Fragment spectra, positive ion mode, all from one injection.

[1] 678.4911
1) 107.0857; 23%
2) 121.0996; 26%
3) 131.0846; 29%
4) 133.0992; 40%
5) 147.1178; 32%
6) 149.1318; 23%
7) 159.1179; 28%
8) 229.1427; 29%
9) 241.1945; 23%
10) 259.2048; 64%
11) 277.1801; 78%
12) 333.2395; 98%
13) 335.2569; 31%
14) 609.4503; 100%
Fragments: 335.2569 C21H35O3+, 333.2395 C21H33O3+, 259.2048 C18H27O+, 241.1945 C18H25+, 229.1427 C12H21O4+, 131.0846 C10H11+. Ion formula probably C39H68NO8+. tR 11.8 min.

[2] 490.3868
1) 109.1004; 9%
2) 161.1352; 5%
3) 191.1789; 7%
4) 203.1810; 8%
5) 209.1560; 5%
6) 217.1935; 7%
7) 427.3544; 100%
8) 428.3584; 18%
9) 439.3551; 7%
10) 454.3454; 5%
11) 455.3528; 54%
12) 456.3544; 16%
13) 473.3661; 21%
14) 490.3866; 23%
Main product ions: 427.3544 C29H47O2+, 217.1935 C16H25+, 191.1789 C14H23+, 109.1004 C8H13+. C30H52NO4+; most likely C30H48O4 as [M+NH4]+. No structure assigned. tR 11.8 min.

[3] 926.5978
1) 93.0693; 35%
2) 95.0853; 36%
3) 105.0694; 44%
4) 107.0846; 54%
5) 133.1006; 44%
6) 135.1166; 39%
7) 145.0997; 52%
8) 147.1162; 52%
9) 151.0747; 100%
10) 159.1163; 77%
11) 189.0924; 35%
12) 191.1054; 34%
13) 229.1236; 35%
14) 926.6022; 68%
Fragments with one fitting formula: 159.1163 C12H15+, 151.0747 C9H11O2+, 145.0997 C11H13+, 107.0846 C8H11+, 105.0694 C8H9+. Formula: undetermined. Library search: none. tR 11.7 min.

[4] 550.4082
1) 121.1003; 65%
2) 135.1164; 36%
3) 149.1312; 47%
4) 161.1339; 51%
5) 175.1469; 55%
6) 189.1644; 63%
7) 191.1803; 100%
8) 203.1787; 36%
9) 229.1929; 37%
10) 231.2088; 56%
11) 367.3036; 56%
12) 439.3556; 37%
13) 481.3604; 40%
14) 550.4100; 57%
Formula: undetermined. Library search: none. tR 11.4 min.

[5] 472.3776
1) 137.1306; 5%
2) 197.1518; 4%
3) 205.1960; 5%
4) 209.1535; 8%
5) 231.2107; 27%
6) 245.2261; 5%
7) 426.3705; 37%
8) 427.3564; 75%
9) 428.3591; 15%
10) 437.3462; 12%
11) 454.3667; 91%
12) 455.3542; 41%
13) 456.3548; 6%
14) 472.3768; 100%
Losses from the precursor: H2O to 454.3667, CH2O2 to 426.3705. Ion formula probably C30H50NO3+. This ion alone may not settle the call. tR 11.6 min.

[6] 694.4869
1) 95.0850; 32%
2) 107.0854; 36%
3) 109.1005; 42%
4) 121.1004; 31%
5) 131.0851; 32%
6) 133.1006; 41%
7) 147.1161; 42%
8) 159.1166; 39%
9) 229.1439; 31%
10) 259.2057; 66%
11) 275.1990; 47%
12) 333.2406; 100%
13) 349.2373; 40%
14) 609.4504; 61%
Fragments with one fitting formula: 131.0851 C10H11+, 109.1005 C8H13+, 107.0854 C8H11+, 95.0850 C7H11+. Formula: undetermined. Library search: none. tR 11.8 min.

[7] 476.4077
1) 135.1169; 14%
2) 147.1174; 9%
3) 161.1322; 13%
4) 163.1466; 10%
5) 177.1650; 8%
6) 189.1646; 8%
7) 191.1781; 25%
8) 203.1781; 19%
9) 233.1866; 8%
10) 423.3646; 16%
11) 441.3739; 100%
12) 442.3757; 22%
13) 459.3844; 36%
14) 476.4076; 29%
Composition C30H54NO3+; not identified further. A better scan would help confirm this. tR 11.9 min.

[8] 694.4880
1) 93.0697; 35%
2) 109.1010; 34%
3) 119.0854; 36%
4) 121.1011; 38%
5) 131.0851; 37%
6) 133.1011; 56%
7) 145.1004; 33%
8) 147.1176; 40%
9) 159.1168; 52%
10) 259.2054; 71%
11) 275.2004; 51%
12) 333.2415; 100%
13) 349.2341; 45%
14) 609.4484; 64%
Fragments with one fitting formula: 145.1004 C11H13+, 131.0851 C10H11+, 119.0854 C9H11+, 109.1010 C8H13+, 93.0697 C7H9+. Formula: undetermined. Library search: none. tR 11.9 min.

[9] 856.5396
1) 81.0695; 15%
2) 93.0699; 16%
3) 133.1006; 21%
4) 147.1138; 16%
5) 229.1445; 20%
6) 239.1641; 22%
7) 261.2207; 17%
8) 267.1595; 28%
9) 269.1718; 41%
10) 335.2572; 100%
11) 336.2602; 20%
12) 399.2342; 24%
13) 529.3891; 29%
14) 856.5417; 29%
Fragments with one fitting formula: 93.0699 C7H9+, 81.0695 C6H9+. Formula: undetermined. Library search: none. tR 11.7 min.

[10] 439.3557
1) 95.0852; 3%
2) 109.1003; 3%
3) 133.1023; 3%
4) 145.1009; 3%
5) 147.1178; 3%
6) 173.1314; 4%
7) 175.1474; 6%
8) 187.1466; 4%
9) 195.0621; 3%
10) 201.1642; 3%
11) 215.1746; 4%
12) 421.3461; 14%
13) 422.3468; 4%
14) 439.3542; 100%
Assigned ions: 187.1466 C14H19+, 175.1474 C13H19+. Composition C30H47O2+; not identified further. tR 11.6 min.

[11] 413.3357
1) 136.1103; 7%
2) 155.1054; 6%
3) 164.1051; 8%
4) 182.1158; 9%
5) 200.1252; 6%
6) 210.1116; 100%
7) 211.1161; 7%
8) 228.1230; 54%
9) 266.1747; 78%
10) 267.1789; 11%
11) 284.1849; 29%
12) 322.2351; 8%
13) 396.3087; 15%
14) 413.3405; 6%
Losses from the precursor: NH3 to 396.3087. Fragment formulas: 396.3087 C23H42NO4+, 284.1849 C15H26NO4+, 210.1116 C11H16NO3+, 182.1158 C10H16NO2+, 164.1051 C10H14NO+, 136.1103 C9H14N+. C23H45N2O4+; most likely C23H41NO4 as [M+NH4]+. No structure assigned. tR 11.4 min.

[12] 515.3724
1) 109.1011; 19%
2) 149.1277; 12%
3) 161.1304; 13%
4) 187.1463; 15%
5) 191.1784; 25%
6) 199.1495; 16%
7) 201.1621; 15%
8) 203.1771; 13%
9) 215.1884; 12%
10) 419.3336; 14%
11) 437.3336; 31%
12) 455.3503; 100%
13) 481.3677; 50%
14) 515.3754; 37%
Losses from the precursor: C2H4O2 to 455.3503. Ion formula probably C32H51O5+. This ion alone may not settle the call. tR 11.7 min.

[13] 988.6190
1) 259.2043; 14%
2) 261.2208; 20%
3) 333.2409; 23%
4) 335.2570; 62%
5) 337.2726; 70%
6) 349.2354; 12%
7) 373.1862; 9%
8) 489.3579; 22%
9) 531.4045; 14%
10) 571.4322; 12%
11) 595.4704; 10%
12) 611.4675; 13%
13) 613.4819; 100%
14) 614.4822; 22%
Formula: undetermined. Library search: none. tR 11.6 min.

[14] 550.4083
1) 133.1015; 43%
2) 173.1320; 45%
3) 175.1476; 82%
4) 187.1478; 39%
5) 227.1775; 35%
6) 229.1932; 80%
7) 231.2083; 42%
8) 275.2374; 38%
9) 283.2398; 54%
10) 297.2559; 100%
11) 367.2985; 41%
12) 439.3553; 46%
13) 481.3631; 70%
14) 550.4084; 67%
Peaks explained: 297.2559 C22H33+, 283.2398 C21H31+, 229.1932 C17H25+, 175.1476 C13H19+. C32H56NO6+; most likely C32H52O6 as [M+NH4]+. No structure assigned. tR 11.8 min.

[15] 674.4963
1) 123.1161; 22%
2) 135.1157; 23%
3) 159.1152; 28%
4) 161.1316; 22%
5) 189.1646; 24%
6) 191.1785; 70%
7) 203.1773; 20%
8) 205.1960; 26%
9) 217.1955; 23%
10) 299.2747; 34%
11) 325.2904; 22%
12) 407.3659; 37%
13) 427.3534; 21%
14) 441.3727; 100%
Peaks explained: 427.3534 C29H47O2+, 407.3659 C30H47+, 203.1773 C15H23+, 191.1785 C14H23+, 159.1152 C12H15+, 123.1161 C9H15+. C40H68NO7+; most likely C40H64O7 as [M+NH4]+. No structure assigned. tR 11.9 min.

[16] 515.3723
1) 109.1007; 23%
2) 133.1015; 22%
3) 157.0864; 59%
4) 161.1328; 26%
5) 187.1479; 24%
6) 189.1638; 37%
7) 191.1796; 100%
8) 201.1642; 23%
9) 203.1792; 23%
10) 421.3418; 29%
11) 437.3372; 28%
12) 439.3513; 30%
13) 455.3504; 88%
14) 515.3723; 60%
Losses from the precursor: C2H4O2 to 455.3504. Ion formula probably C32H51O5+. This ion alone may not settle the call. tR 11.5 min.

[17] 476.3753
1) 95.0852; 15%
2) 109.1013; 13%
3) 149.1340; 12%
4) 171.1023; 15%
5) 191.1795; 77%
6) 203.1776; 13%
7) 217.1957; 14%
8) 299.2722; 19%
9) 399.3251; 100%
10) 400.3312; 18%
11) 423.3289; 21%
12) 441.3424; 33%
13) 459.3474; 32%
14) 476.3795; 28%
Losses from the precursor: NH3 to 459.3474. Fragments with one fitting formula: 95.0852 C7H11+. Formula: undetermined. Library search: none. tR 11.7 min.

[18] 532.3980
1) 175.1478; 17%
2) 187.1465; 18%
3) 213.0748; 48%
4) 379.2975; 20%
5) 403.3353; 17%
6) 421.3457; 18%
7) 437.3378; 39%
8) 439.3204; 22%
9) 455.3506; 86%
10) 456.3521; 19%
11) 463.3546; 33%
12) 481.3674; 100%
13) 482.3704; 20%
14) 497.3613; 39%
Assigned ions: 455.3506 C30H47O3+, 213.0748 C10H13O5+. C32H54NO5+; most likely C32H50O5 as [M+NH4]+. No structure assigned. tR 11.6 min.

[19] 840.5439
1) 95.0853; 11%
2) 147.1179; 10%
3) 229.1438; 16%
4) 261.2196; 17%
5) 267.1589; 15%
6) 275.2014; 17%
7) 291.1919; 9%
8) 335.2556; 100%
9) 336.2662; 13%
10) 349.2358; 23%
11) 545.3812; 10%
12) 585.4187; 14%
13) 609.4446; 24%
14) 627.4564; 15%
Fragment formulas: 349.2358 C21H33O4+, 335.2556 C21H35O3+. Ion formula probably C45H78NO13+. tR 11.4 min.

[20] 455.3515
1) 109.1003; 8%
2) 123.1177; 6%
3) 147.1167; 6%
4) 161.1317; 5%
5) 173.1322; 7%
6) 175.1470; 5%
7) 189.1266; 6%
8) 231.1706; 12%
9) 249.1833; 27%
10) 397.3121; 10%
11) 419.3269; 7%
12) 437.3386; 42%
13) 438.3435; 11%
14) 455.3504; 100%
Losses from the precursor: H2O to 437.3386, 2 H2O to 419.3269. Assigned ions: 437.3386 C30H45O2+, 249.1833 C16H25O2+, 109.1003 C8H13+. C30H47O3+; most likely C30H46O3 as [M+H]+. No structure assigned. tR 11.6 min.

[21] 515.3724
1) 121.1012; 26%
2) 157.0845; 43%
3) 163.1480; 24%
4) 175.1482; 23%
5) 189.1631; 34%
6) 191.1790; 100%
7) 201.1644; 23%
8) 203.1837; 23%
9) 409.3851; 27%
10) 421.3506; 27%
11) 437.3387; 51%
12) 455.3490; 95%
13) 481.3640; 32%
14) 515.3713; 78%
Losses from the precursor: C2H4O2 to 455.3490. Peaks explained: 455.3490 C30H47O3+, 437.3387 C30H45O2+, 191.1790 C14H23+. C32H51O5+; most likely C32H50O5 as [M+H]+. No structure assigned. tR 11.4 min.

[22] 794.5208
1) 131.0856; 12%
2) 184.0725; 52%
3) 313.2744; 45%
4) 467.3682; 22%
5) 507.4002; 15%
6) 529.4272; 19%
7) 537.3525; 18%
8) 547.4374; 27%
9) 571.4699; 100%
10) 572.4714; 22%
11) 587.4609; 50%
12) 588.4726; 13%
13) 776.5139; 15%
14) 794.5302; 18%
Formula: undetermined. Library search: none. tR 11.5 min.

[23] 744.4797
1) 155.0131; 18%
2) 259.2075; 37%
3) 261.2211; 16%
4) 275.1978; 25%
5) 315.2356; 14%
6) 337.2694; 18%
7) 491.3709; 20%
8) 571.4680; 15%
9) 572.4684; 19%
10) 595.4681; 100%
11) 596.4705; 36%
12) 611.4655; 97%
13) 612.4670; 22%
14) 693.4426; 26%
Fragment formulas: 491.3709 C30H51O5+, 275.1978 C18H27O2+. Ion formula probably C39H71NO10P+. tR 11.7 min.

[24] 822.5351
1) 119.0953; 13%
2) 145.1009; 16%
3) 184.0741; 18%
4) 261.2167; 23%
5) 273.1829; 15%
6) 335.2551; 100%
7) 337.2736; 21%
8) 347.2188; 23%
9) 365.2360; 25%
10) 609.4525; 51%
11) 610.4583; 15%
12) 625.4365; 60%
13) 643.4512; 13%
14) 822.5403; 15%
Fragments with one fitting formula: 145.1009 C11H13+. Formula: undetermined. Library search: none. tR 11.6 min.

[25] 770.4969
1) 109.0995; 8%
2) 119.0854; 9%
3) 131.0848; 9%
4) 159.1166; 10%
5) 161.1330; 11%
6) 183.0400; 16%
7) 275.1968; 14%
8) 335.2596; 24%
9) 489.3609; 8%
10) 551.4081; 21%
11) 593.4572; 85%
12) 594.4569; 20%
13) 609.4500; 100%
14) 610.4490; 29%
Fragments with one fitting formula: 131.0848 C10H11+, 119.0854 C9H11+, 109.0995 C8H13+. Formula: undetermined. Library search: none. tR 11.5 min.

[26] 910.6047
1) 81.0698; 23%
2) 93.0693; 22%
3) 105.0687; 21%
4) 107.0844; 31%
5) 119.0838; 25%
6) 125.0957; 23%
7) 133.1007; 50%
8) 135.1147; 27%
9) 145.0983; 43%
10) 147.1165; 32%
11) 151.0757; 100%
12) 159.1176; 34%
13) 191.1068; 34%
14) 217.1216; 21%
Fragments with one fitting formula: 125.0957 C8H13O+, 119.0838 C9H11+, 107.0844 C8H11+, 93.0693 C7H9+, 81.0698 C6H9+. Formula: undetermined. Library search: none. tR 11.8 min.

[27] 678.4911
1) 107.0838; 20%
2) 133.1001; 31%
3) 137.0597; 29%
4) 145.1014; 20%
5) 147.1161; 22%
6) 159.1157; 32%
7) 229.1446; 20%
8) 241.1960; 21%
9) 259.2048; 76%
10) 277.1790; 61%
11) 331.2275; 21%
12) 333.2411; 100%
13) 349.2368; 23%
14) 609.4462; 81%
Assigned ions: 333.2411 C21H33O3+, 259.2048 C18H27O+. Ion formula probably C39H68NO8+. tR 11.8 min.

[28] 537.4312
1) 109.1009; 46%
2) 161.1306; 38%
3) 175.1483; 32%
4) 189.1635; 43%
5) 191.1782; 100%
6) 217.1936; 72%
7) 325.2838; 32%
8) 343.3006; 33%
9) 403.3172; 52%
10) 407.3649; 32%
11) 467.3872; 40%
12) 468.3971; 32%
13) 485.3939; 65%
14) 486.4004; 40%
Fragments with one fitting formula: 109.1009 C8H13+. Formula: undetermined. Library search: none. tR 11.6 min.

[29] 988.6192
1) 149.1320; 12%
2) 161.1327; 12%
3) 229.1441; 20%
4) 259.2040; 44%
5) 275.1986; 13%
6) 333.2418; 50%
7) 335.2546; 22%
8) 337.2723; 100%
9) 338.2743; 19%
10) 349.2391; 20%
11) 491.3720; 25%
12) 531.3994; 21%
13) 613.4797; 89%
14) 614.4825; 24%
Formula: undetermined. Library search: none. tR 11.8 min.

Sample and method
Species: Euphorbia lagascae
MS platform: maXis
Study design: Pooled ethyl acetate extracts of 43 Euphorbia species from a botanical garden greenhouse were profiled by LC-MS/MS to compare specialized metabolite diversity across species and subgeneric clades. The design is a species survey with one pooled extract per species.
Preparation in this study: Frozen whole plants ground, extracted with ethyl acetate then acetonitrile under sonication, redissolved at 10 mg/ml in methanol/acetonitrile 3:7 with ammonium formate; qTOF maXis II, ESI positive, reverse phase C18.
Sample: method: LC-MS/MS reverse phase C18, ESI positive, qTOF maXis II; material: whole plant, pooled specimens; setting: botanical garden greenhouse; extract: ethyl acetate then acetonitrile
Project: Metabolomic profiles of 43 Euphorbia species
Accession: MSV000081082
